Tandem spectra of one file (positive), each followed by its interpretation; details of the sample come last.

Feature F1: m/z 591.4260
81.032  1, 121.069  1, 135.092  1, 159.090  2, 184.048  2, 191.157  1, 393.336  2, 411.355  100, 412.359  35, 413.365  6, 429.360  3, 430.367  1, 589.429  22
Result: Tentative composition C35H59O7+. This scan alone may not settle the call. Much of the strong signal is not assigned to this ion. RT = 6.0 min

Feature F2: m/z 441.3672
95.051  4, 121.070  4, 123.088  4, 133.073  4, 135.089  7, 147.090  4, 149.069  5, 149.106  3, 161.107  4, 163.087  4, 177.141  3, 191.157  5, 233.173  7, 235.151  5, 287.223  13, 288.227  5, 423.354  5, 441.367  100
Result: Low-mass fragments fit 161.107 C10H13N2+. RT = 6.6 min

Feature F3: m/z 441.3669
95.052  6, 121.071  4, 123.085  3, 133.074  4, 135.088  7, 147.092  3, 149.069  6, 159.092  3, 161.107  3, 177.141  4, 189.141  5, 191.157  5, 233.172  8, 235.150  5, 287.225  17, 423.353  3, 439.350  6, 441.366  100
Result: Low-mass fragments fit 161.107 C10H13N2+, 147.092 C9H11N2+. RT = 6.6 min

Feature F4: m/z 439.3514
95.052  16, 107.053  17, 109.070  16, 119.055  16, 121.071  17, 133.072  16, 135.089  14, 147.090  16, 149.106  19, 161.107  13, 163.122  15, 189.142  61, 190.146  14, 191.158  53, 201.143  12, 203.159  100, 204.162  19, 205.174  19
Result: Low-mass fragments fit 161.107 C10H13N2+. RT = 5.9 min

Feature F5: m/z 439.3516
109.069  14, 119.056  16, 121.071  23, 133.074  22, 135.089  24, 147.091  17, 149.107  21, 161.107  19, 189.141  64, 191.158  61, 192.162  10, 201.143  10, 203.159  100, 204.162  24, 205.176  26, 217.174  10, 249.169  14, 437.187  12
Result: Low-mass fragments fit 161.107 C10H13N2+. RT = 5.9 min

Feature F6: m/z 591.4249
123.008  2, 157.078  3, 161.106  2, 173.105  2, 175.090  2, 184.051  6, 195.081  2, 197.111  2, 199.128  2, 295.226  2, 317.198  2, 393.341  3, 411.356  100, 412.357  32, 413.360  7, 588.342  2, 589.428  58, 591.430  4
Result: The ion is C35H59O7+. This scan alone may not settle the call. Much of the strong signal is not assigned to this ion. RT = 6.0 min

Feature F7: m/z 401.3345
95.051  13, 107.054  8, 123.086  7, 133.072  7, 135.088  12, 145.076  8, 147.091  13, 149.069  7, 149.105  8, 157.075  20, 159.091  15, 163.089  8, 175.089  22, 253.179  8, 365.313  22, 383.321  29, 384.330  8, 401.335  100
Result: Losses from the precursor: 2 H2O to 365.313. Low-mass fragments fit 159.091 C10H11N2+, 145.076 C9H9N2+. RT = 6.7 min

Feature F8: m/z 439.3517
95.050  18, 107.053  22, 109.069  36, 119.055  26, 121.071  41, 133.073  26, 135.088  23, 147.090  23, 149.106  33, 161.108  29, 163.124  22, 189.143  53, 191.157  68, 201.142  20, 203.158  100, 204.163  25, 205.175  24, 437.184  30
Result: Unassigned. RT = 6.0 min

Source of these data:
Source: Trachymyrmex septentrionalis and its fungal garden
Mass spectrometer: impact HD
Extract: dichloromethane:methanol 2:1
Latitude and longitude as deposited: 39.78 N, 74.63 W
Material: fungus garden
Study: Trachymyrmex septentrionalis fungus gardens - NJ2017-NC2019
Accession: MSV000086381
